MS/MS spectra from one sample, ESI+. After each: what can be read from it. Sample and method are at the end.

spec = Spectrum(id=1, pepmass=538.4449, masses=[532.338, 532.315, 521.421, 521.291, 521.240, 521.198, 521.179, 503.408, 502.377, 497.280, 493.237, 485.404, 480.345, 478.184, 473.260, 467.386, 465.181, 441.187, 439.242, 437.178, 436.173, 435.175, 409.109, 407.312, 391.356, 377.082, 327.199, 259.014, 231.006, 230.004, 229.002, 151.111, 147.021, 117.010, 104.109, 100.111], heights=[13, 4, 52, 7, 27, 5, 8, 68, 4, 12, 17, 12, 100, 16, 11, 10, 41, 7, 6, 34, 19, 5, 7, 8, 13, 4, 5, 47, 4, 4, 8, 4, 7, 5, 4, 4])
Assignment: C32H60NO5+; most likely C32H56O5 as [M+NH4]+. No structure assigned. Some main peaks are unassigned, so the spectrum may be mixed. Eluted at 1.8 min.

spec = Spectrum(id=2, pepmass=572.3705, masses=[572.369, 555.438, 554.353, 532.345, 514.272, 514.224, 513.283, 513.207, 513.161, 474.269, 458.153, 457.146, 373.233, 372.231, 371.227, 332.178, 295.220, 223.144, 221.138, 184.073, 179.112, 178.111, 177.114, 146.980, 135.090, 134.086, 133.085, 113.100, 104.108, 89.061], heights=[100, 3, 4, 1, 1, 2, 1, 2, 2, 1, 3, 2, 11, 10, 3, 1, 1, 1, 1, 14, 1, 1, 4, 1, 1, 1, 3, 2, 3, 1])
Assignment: Ion formula C30H55NO7P+; adduct and structure open. A better scan would help confirm this. Eluted at 1.8 min.

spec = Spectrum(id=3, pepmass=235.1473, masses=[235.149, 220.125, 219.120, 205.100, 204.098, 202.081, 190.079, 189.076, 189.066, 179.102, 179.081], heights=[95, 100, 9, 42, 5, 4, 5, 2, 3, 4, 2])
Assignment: Ion formula probably C18H19+. Possibly formed in the source. Confidence 0.78. Eluted at 1.8 min.
Annotated peaks: 220.125 C17H16+•; 235.149 C18H19+ (precursor)

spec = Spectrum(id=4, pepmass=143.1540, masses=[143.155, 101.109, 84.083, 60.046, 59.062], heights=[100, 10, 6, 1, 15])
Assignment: C8H19N2+; most likely C8H18N2 as [M+H]+. No structure assigned. Eluted at 1.9 min.

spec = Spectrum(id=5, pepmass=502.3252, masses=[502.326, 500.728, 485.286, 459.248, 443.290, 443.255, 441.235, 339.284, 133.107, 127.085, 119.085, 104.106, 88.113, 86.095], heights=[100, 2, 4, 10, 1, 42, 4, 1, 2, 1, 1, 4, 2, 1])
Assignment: Probably LPC O-16:1, C24H50NO6P, as [M+Na]+. Confidence 0.82. Eluted at 1.9 min.
Annotated peaks: 443.255 C21H41NaO6P+; 502.326 C24H50NNaO6P+ (precursor)

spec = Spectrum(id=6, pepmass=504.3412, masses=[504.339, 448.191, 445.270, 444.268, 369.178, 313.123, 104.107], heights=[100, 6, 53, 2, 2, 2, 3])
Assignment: Precursor loses C3H9N to 445.270. Candidate ion formulas, none certain: C24H52NNaO6P+ 0.71. If right, neutral C24H52NO6P, [M+Na]+. If C24H52NNaO6P+: fragment formulas: 445.270 C21H43NaO6P+, 104.107 C5H14NO+. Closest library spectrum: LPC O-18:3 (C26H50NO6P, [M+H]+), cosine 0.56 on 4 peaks; too weak to name it. Eluted at 1.9 min.

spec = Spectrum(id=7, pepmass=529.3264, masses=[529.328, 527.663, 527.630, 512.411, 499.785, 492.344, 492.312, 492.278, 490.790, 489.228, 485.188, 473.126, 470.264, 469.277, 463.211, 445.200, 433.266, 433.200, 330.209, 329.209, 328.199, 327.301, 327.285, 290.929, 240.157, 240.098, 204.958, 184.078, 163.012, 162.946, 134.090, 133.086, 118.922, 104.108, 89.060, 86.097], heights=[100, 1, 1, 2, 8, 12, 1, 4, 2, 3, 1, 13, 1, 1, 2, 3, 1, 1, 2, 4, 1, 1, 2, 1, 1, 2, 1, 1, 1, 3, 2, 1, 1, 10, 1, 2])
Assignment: Small ions: 104.108 C5H14NO+, 89.060 C4H9O2+, 86.097 C5H12N+. Possible markers: 104.108 (choline). No formula scored well. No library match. Eluted at 1.9 min.

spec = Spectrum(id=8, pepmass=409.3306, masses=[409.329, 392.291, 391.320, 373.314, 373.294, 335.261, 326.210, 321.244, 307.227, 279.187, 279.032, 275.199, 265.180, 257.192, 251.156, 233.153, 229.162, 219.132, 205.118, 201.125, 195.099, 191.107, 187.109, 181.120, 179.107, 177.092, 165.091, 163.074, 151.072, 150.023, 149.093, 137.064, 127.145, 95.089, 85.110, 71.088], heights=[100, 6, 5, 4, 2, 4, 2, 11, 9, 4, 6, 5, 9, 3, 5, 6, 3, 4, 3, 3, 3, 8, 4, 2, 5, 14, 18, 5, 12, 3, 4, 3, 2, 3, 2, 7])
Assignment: Ion formula probably C25H45O4+. Eluted at 2.0 min.

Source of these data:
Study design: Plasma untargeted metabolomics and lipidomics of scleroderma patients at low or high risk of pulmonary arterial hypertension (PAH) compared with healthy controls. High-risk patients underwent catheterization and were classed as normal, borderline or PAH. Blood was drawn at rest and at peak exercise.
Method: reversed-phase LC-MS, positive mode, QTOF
Run type: pooled QC
Project: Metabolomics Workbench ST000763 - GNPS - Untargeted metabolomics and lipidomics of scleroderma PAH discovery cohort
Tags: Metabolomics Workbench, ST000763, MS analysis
